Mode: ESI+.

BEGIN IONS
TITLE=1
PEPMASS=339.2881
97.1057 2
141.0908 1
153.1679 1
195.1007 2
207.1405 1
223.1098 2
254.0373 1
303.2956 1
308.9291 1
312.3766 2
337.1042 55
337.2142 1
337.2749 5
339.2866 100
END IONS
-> Ion formula probably C21H39O3+. A better scan would help confirm this. Elutes at 7.4 min.

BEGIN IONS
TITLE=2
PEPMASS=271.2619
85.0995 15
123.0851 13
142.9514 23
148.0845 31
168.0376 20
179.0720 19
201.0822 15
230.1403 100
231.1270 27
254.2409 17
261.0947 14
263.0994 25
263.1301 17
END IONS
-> Ion formula probably C17H35O2+. A better scan would help confirm this. Elutes at 7.8 min.

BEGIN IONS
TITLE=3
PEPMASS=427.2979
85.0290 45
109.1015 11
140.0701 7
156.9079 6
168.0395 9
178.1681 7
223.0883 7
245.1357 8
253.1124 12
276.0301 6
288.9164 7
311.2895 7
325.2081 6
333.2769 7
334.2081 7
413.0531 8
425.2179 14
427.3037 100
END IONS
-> By mass alone: 168.0395 C6H6N3O3+, 109.1015 C8H13+, 85.0290 C4H5O2+. Formula: undetermined. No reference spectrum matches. Elutes at 7.3 min.

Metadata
Species: Homo sapiens
Instrument: impact
Preparation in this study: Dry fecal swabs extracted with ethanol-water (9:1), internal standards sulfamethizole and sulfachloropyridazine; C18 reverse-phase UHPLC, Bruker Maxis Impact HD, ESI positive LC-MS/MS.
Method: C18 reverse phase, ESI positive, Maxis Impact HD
Time: day 2
Clinical group: healthy
Extract: ethanol-water (9:1)
Material: feces
Title: Malawi Legume Study
